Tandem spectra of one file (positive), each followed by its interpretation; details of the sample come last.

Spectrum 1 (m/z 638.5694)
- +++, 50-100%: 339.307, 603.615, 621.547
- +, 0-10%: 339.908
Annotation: Tentative composition C39H76NO5+. Eluted at 1403 s.

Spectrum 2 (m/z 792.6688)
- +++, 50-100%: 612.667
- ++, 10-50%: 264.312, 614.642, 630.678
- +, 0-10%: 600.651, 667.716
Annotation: Ion formula C48H90NO7+; adduct and structure open. A better scan would help confirm this. Eluted at 1410 s.

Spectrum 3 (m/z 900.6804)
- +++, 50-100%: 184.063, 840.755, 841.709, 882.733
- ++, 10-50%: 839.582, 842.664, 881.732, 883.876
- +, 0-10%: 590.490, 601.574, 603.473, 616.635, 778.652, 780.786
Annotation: Tentative composition C54H95NO7P+. A better scan would help confirm this. Eluted at 1375 s.

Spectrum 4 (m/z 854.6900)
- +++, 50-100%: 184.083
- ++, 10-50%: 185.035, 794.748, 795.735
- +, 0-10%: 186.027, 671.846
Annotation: Tentative composition C50H95NO7P+. What was isolated is the M+2 isotope of that ion. Eluted at 1440 s.

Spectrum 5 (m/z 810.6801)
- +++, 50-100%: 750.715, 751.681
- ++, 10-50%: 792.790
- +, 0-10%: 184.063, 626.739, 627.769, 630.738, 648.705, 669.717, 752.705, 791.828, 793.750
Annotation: Tentative composition C48H92NO8+. A better scan would help confirm this. Eluted at 1416 s.

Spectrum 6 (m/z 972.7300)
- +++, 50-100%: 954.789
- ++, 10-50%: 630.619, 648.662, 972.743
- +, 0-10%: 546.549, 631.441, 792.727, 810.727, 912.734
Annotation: Tentative composition C54H102NO13+. Some main peaks are unassigned, so the spectrum may be mixed. Eluted at 1383 s.

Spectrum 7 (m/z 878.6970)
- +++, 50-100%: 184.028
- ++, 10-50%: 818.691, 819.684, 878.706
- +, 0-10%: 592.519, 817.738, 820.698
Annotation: Probably PC O-44:5, C52H96NO7P, as [M+H]+. A better scan would help confirm this. Eluted at 1442 s.
Peak formulas, by exact mass: 878.706: C52H97NO7P+ precursor | 819.684: C50H94NO5P+• | 818.691: C51H95O5P+• | 184.028: C8H9O3P+•

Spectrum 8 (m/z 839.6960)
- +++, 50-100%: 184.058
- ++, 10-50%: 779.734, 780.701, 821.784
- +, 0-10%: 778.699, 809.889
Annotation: Tentative composition C49H96N2O6P+. A better scan would help confirm this. Some main peaks are unassigned, so the spectrum may be mixed. Eluted at 1401 s.

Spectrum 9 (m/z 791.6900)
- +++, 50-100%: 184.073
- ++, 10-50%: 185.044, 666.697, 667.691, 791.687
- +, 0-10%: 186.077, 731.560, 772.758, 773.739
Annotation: Tentatively the lipid PE-Cer 43:0;O2 (C45H93N2O6P, [M+H]+). What was isolated is the M+2 isotope of that ion. Eluted at 1420 s.

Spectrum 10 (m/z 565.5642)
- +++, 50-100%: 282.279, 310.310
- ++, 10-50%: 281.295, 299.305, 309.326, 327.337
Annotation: [M+H]+ of C36H72N2O2; probably N-[2-(hexadecanoylamino)ethyl]octadecanamide, CCCCCCCCCCCCCCCCCC(=O)NCCNC(=O)CCCCCCCCCCCCCCC or a near isomer. Eluted at 1372 s.
Peak formulas, by exact mass: 327.337: C20H43N2O+ | 310.310: C20H40NO+ | 309.326: C20H41N2+ | 299.305: C18H39N2O+ | 282.279: C18H36NO+ | 281.295: C18H37N2+
Candidates for C36H72N2O2 [M+H]+, with the chance of each: N-[2-(hexadecanoylamino)ethyl]octadecanamide, CCCCCCCCCCCCCCCCCC(=O)NCCNC(=O)CCCCCCCCCCCCCCC 73% | none of these 27%

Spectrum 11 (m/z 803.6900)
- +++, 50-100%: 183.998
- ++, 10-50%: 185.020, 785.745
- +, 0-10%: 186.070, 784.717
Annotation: Tentative composition C46H94N2O6P+. What was isolated is the M+2 isotope of that ion. Eluted at 1435 s.

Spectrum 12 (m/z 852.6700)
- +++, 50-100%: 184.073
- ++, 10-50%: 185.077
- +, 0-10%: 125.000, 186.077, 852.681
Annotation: Probably PC O-42:5, C50H92NO7P, as [M+H]+. What was isolated is the M+2 isotope of that ion. Eluted at 1377 s.

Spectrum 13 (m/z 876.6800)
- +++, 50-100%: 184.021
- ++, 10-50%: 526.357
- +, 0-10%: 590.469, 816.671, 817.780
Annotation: Tentative composition C52H95NO7P+. A better scan would help confirm this. Some main peaks are unassigned, so the spectrum may be mixed. Eluted at 1426 s.

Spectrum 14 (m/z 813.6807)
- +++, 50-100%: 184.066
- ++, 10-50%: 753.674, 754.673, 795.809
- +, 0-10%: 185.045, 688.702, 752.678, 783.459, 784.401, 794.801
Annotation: Tentative composition C47H94N2O6P+. A better scan would help confirm this. Eluted at 1369 s.

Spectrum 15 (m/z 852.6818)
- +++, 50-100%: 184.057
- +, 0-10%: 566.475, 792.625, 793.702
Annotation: Tentative composition C50H95NO7P+. A better scan would help confirm this. Eluted at 1439 s.

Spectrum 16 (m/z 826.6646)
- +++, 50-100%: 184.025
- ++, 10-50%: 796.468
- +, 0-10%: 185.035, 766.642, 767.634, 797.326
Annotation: Tentative composition C48H93NO7P+. A better scan would help confirm this. Eluted at 1388 s.

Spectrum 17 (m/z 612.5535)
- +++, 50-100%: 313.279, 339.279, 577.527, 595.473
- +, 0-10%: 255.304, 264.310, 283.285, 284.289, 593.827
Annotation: Tentative composition C37H74NO5+. A better scan would help confirm this. Eluted at 1401 s.

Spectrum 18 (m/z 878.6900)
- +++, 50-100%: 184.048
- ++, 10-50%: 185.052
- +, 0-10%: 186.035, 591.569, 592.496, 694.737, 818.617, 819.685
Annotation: Tentative composition C52H95NO7P+. What was isolated is the M+2 isotope of that ion. Eluted at 1386 s.

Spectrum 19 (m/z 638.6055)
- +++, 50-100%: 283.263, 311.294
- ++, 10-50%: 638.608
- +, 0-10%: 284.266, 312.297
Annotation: Tentative composition C40H80NO4+. Eluted at 1429 s.
Peak formulas, by exact mass: 638.608: C40H80NO4+ precursor | 311.294: C20H39O2+ | 283.263: C18H35O2+

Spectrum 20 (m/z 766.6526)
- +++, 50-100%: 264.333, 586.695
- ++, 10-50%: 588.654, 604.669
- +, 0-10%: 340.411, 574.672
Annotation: Ion formula C46H88NO7+; adduct and structure open. A better scan would help confirm this. Some main peaks are unassigned, so the spectrum may be mixed. Eluted at 1413 s.

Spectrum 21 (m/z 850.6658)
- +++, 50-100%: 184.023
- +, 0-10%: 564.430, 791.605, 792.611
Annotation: Tentative composition C50H93NO7P+. A better scan would help confirm this. Eluted at 1374 s.

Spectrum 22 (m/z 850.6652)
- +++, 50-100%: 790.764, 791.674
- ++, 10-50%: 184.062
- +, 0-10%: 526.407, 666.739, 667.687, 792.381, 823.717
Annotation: Tentative composition C50H93NO7P+. A better scan would help confirm this. Eluted at 1433 s.

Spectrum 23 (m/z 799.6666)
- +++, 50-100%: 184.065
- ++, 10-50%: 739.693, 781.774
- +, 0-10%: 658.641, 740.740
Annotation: Tentative composition C46H92N2O6P+. Eluted at 1386 s.

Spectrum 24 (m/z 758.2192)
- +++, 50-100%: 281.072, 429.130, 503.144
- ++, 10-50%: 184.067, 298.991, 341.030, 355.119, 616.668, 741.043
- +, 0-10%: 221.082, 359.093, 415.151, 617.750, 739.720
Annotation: Reads as siloxane background ion. A better scan would help confirm this. Eluted at 1370 s.

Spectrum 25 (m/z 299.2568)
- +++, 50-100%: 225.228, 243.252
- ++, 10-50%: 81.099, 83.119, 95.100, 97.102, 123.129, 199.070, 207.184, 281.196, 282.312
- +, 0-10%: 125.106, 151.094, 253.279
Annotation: Ion formula C18H35O3+; adduct and structure open. A better scan would help confirm this. Eluted at 1368 s.

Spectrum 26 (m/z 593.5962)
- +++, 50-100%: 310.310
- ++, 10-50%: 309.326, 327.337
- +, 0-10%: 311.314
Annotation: [M+H]+ of C38H76N2O2; probably CCCCCCCCCCCCCCCCCC(=O)NCCNC(=O)CCCCCCCCCCCCCCCCC or a near isomer. Eluted at 1437 s.
Peak formulas, by exact mass: 327.337: C20H43N2O+ | 310.310: C20H40NO+ | 309.326: C20H41N2+
Candidates for C38H76N2O2 [M+H]+, with the chance of each: CCCCCCCCCCCCCCCCCC(=O)NCCNC(=O)CCCCCCCCCCCCCCCCC 75% | none of these 25%

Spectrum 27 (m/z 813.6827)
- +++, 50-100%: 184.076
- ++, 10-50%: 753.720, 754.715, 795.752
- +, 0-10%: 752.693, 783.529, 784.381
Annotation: Probably SM 42:2;O2, C47H93N2O6P, as [M+H]+. Eluted at 1423 s.

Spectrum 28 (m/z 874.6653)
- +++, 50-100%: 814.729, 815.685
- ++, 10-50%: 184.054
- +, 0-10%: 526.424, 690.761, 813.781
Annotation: Tentative composition C52H93NO7P+. A better scan would help confirm this. Some main peaks are unassigned, so the spectrum may be mixed. Eluted at 1377 s.

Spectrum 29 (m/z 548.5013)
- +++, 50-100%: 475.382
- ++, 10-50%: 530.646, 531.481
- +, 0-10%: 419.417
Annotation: Ion formula C35H66NO3+; adduct and structure open. A better scan would help confirm this. Some main peaks are unassigned, so the spectrum may be mixed. Eluted at 1408 s.

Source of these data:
Instrument: LTQ Velos ETD
Sample: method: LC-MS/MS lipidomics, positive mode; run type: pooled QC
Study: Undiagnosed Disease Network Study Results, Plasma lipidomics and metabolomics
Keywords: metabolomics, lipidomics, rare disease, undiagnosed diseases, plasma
